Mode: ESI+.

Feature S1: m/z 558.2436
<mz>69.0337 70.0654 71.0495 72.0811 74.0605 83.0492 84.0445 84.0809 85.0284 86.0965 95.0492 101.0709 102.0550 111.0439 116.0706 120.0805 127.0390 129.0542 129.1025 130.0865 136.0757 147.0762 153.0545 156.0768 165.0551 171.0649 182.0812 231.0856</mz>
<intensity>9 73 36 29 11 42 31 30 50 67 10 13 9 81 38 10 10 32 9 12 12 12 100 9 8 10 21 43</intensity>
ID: Small ions: 147.0762 C5H11N2O3+, 130.0865 C6H12NO2+, 129.1025 C6H13N2O+, 120.0805 C8H10N+, 116.0706 C5H10NO2+, 102.0550 C4H8NO2+, 101.0709 C4H9N2O+, 86.0965 C5H12N+, 85.0284 C4H5O2+, 84.0809 C5H10N+, 84.0445 C4H6NO+, 74.0605 C3H8NO+, 72.0811 C4H10N+, 71.0495 C4H7O+, 70.0654 C4H8N+. Often a marker: 86.0965 (leucine or isoleucine immonium), 84.0809 (lysine or pipecolate immonium), 84.0445 (glutamate or glutamine fragment); isomers are possible. Formula: undetermined. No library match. RT = 1.8 min

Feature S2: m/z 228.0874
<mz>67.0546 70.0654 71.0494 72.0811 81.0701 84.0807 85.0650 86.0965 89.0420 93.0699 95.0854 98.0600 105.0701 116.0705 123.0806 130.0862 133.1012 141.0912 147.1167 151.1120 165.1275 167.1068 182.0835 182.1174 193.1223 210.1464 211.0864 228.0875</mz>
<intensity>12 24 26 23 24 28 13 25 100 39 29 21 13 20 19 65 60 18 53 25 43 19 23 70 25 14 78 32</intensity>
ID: Ion formula probably C10H14NO5+. This spectrum alone may not be enough to confirm it. RT = 1.8 min

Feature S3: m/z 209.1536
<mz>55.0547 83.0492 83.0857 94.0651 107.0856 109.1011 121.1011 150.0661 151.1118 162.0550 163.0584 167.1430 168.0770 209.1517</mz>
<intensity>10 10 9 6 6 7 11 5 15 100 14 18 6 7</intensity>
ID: C13H21O2+; most likely C13H20O2 as [M+H]+. No structure assigned. Some main peaks are unassigned, so the spectrum may be mixed. RT = 1.8 min

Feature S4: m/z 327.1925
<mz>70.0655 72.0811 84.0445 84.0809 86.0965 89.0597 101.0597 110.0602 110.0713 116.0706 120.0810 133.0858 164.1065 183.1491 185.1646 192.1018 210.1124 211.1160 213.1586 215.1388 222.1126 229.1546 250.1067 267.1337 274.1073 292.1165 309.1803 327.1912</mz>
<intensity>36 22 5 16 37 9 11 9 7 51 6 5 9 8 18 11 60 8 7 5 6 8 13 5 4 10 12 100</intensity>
<ann>"C4H8N+" "C4H10N+" "C4H6NO+" "C5H10N+" "C5H12N+" "C4H9O2+" "C5H9O2+" "C6H8NO+" "" "C5H10NO2+" "C8H10N+" "C6H13O3+" "C10H14NO+" "C10H19N2O+" "C10H21N2O+" "C11H14NO2+" "C11H16NO3+" "" "C11H21N2O2+" "C10H19N2O3+" "C12H16NO3+" "C11H21N2O3+ loss of C5H6O2" "C13H16NO4+ loss of C3H11NO" "C13H19N2O4+ loss of C3H8O" "" "" "C16H25N2O4+ loss of H2O" "C16H27N2O5+ precursor"</ann>
ID: Ion formula probably C16H27N2O5+. RT = 1.9 min

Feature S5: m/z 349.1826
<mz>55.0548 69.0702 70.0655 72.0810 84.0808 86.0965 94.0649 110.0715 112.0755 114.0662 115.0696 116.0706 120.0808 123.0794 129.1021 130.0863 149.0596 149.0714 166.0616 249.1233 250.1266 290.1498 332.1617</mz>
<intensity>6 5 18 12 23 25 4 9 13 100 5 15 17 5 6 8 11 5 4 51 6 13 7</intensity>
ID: Small ions: 120.0808 C8H10N+, 116.0706 C5H10NO2+, 86.0965 C5H12N+, 84.0808 C5H10N+, 72.0810 C4H10N+, 70.0655 C4H8N+, 69.0702 C5H9+, 55.0548 C4H7+. Often a marker: 120.0808 (phenylalanine immonium), 86.0965 (leucine or isoleucine immonium), 84.0808 (lysine or pipecolate immonium); isomers are possible. Formula: undetermined. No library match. RT = 2.1 min

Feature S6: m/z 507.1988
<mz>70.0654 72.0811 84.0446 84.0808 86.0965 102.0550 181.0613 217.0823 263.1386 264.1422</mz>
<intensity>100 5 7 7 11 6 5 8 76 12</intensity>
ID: Small ions: 102.0550 C4H8NO2+, 86.0965 C5H12N+, 84.0808 C5H10N+, 84.0446 C4H6NO+, 70.0654 C4H8N+. Often a marker: 70.0654 (proline immonium); isomers are possible. Formula: undetermined. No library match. RT = 2.1 min

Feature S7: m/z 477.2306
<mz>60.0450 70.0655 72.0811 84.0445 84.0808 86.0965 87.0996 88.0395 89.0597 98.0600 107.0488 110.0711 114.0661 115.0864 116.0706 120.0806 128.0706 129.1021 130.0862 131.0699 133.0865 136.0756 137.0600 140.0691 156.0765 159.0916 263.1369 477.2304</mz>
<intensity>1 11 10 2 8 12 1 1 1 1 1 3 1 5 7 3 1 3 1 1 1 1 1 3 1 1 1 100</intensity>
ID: Small ions: 159.0916 C10H11N2+, 156.0765 C6H10N3O2+, 133.0865 C6H13O3+, 120.0806 C8H10N+, 116.0706 C5H10NO2+, 115.0864 C5H11N2O+, 89.0597 C4H9O2+, 88.0395 C3H6NO2+, 86.0965 C5H12N+, 84.0808 C5H10N+, 84.0445 C4H6NO+, 72.0811 C4H10N+, 70.0655 C4H8N+, 60.0450 C2H6NO+. Often a marker: 120.0806 (phenylalanine immonium), 86.0965 (leucine or isoleucine immonium), 84.0808 (lysine or pipecolate immonium); isomers are possible. Formula: undetermined. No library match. RT = 2.1 min

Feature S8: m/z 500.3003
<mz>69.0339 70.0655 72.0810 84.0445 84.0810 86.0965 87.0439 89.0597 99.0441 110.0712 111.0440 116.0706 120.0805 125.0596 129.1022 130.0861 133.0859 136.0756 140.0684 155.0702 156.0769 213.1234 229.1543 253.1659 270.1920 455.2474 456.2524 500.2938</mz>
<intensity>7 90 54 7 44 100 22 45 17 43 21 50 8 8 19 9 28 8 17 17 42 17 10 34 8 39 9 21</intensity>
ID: Small ions: 120.0805 C8H10N+, 116.0706 C5H10NO2+, 89.0597 C4H9O2+, 87.0439 C4H7O2+, 86.0965 C5H12N+, 84.0810 C5H10N+, 84.0445 C4H6NO+, 72.0810 C4H10N+, 70.0655 C4H8N+, 69.0339 C4H5O+. Often a marker: 89.0597 (polyethylene glycol unit), 86.0965 (leucine or isoleucine immonium), 84.0810 (lysine or pipecolate immonium); isomers are possible. Formula: undetermined. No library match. RT = 2.1 min

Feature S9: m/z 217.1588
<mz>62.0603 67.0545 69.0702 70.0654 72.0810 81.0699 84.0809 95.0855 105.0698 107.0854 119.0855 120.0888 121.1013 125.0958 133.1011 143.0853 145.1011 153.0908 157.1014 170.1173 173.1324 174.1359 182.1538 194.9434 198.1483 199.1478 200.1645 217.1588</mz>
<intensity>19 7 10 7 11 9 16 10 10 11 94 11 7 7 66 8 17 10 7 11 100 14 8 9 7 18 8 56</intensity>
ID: Precursor loses H2O to 199.1478. Small ions: 173.1324 C13H17+, 157.1014 C12H13+, 145.1011 C11H13+, 143.0853 C11H11+, 133.1011 C10H13+, 121.1013 C9H13+, 119.0855 C9H11+, 107.0854 C8H11+, 105.0698 C8H9+, 95.0855 C7H11+, 81.0699 C6H9+, 69.0702 C5H9+, 67.0545 C5H7+. Formula: undetermined. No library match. RT = 2.2 min

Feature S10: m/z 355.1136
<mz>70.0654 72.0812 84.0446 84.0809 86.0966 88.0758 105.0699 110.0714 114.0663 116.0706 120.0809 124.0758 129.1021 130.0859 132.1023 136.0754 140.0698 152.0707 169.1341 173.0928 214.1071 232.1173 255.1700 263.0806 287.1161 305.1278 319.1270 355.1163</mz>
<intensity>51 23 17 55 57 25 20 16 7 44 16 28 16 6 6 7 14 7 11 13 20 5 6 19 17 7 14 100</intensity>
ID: Small ions: 169.1341 C9H17N2O+, 132.1023 C6H14NO2+, 120.0809 C8H10N+, 116.0706 C5H10NO2+, 105.0699 C8H9+, 88.0758 C4H10NO+, 86.0966 C5H12N+, 84.0809 C5H10N+, 84.0446 C4H6NO+, 72.0812 C4H10N+, 70.0654 C4H8N+. Often a marker: 120.0809 (phenylalanine immonium), 86.0966 (leucine or isoleucine immonium), 84.0809 (lysine or pipecolate immonium); isomers are possible. Ranked ion formulas (unconfirmed): C15H19N2O8+, score 0.39. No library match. RT = 2.2 min

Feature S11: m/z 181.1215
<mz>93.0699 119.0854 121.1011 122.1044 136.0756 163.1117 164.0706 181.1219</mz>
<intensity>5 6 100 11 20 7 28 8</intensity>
<ann>"C7H9+ loss of C4H8O2" "C9H11+ loss of C2H6O2" "C9H13+ loss of C2H4O2" "" "" "C11H15O+ loss of H2O" "" "C11H17O2+ precursor"</ann>
ID: C11H17O2+; most likely C11H16O2 as [M+H]+. No structure assigned. RT = 2.2 min

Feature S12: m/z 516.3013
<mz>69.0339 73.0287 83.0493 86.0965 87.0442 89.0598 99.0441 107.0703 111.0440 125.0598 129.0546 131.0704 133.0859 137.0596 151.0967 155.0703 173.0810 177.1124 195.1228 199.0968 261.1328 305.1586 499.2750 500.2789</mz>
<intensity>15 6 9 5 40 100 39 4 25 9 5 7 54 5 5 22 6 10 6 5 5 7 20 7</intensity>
<ann>"C4H5O+" "C3H5O2+" "C5H7O+" "" "C4H7O2+" "C4H9O2+" "C5H7O2+" "C4H11O3+" "C6H7O2+" "C7H9O2+" "C6H9O3+" "C6H11O3+" "C6H13O3+" "C8H9O2+" "C6H15O4+" "C8H11O3+" "C8H13O4+" "C8H17O4+" "C8H19O5+" "C10H15O4+" "C12H21O6+" "" "C22H43O12+ loss of NH3" ""</ann>
ID: Ion formula probably C22H46NO12+. RT = 2.2 min.
Ranked candidates for C22H42O12 [M+NH4]+: OCCOCCOCCOCCOC1COC2C(OCCOCCOCCOCCO)COC12: 0.28; O=C(CCCCC(=O)OCCOCCOCCOCCO)OCCOCCOCCOCCO: 0.06; OCCOCCOCCOCCOCCOC1COC2C(OCCOCCOCCO)COC12 (in silico): 0.03; none of these: 0.63

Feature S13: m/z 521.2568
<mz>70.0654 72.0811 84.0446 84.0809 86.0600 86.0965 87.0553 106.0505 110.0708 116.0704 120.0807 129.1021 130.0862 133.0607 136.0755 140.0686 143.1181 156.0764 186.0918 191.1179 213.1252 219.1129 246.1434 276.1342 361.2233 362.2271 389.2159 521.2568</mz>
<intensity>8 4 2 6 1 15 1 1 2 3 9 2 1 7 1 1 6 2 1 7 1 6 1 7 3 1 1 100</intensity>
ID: Small ions: 156.0764 C6H10N3O2+, 120.0807 C8H10N+, 116.0704 C5H10NO2+, 110.0708 C5H8N3+, 87.0553 C3H7N2O+, 86.0965 C5H12N+, 84.0809 C5H10N+, 84.0446 C4H6NO+, 72.0811 C4H10N+, 70.0654 C4H8N+. Often a marker: 120.0807 (phenylalanine immonium), 86.0965 (leucine or isoleucine immonium), 84.0809 (lysine or pipecolate immonium); isomers are possible. Formula: undetermined. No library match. RT = 2.2 min

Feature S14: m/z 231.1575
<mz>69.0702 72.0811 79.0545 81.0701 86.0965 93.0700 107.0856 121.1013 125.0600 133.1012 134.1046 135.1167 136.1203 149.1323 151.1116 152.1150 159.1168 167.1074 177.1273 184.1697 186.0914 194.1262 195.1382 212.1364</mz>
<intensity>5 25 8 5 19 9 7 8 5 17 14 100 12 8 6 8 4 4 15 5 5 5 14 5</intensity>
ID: Small ions: 86.0965 C5H12N+, 72.0811 C4H10N+. Often a marker: 86.0965 (leucine or isoleucine immonium); isomers are possible. Formula: undetermined. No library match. RT = 2.2 min

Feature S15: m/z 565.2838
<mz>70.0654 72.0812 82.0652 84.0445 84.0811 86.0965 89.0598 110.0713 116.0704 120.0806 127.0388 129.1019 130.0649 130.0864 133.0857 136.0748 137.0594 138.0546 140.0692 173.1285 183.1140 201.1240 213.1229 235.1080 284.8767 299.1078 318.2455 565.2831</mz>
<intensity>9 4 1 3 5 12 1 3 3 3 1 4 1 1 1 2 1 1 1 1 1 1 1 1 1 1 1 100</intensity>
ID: Small ions: 130.0649 C9H8N+, 120.0806 C8H10N+, 116.0704 C5H10NO2+, 89.0598 C4H9O2+, 86.0965 C5H12N+, 84.0811 C5H10N+, 84.0445 C4H6NO+, 82.0652 C5H8N+, 72.0812 C4H10N+, 70.0654 C4H8N+. Often a marker: 120.0806 (phenylalanine immonium), 86.0965 (leucine or isoleucine immonium), 84.0811 (lysine or pipecolate immonium); isomers are possible. Formula: undetermined. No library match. RT = 2.3 min

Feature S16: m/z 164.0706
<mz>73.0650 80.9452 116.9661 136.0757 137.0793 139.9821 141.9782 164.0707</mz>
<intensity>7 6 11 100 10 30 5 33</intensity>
<ann>"" "" "" "C8H10NO+ loss of CO" "" "" "" "C9H10NO2+ precursor"</ann>
ID: Composition C9H10NO2+; not identified further. This scan alone may not settle the call. RT = 2.4 min.
Ranked candidates for C9H11NO3 [M+H-H2O]+: Tyrosine, NC(Cc1ccc(O)cc1)C(=O)O: 0.13; none of these: 0.87

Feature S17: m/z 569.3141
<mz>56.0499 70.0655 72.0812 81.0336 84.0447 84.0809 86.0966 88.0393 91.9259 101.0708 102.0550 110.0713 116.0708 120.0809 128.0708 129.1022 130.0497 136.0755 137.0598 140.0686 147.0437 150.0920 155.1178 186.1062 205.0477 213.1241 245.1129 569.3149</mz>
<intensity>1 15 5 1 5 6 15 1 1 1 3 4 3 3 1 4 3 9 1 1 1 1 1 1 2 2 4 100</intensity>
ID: Small ions: 150.0920 C9H12NO+, 130.0497 C5H8NO3+, 120.0809 C8H10N+, 116.0708 C5H10NO2+, 102.0550 C4H8NO2+, 101.0708 C4H9N2O+, 88.0393 C3H6NO2+, 86.0966 C5H12N+, 84.0809 C5H10N+, 84.0447 C4H6NO+, 72.0812 C4H10N+, 70.0655 C4H8N+, 56.0499 C3H6N+. Often a marker: 120.0809 (phenylalanine immonium), 86.0966 (leucine or isoleucine immonium), 84.0809 (lysine or pipecolate immonium); isomers are possible. Formula: undetermined. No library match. RT = 2.5 min

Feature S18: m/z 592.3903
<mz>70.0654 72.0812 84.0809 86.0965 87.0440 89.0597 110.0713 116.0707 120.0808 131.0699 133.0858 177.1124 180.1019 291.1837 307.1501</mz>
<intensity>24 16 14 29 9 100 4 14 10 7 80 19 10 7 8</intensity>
<ann>"" "" "" "" "C4H7O2+" "C4H9O2+" "" "" "" "C6H11O3+" "C6H13O3+" "C8H17O4+" "C10H14NO2+" "" ""</ann>
ID: Ion formula probably C26H58NO13+. Class: Organooxygen compounds. RT = 2.5 min

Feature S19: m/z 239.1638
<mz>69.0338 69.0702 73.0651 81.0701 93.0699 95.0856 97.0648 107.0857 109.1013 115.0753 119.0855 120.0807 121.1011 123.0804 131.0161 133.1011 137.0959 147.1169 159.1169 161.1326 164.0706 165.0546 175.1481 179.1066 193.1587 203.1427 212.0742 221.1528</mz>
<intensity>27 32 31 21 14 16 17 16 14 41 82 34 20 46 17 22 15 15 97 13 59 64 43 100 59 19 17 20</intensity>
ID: Precursor loses H2O to 221.1528, 2 H2O to 203.1427, CH2O2 to 193.1587, CH2O2 + H2O to 175.1481. Ranked ion formulas (unconfirmed): C14H23O3+, score 0.87. Assuming C14H23O3+: fragments: 221.1528 C14H21O2+, 203.1427 C14H19O+, 193.1587 C13H21O+, 179.1066 C11H15O2+, 175.1481 C13H19+, 161.1326 C12H17+, 159.1169 C12H15+, 147.1169 C11H15+, 137.0959 C9H13O+, 133.1011 C10H13+, 123.0804 C8H11O+, 121.1011 C9H13+, 119.0855 C9H11+, 115.0753 C6H11O2+, 109.1013 C8H13+, 107.0857 C8H11+, 97.0648 C6H9O+, 95.0856 C7H11+, 93.0699 C7H9+, 81.0701 C6H9+, 73.0651 C4H9O+, 69.0702 C5H9+, 69.0338 C4H5O+. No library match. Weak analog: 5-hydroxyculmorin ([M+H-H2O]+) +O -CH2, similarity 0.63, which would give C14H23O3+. RT = 2.5 min

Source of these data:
Sample origin: Mus musculus
MS platform: Q Exactive
Preparation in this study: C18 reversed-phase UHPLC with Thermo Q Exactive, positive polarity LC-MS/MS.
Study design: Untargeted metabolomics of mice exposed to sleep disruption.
Sample: treatment: sleep disruption (group not specified); strain: C57BL/6N; method: C18 reversed-phase UHPLC, positive mode, Q Exactive
Dataset: ONR MouseStudy
MassIVE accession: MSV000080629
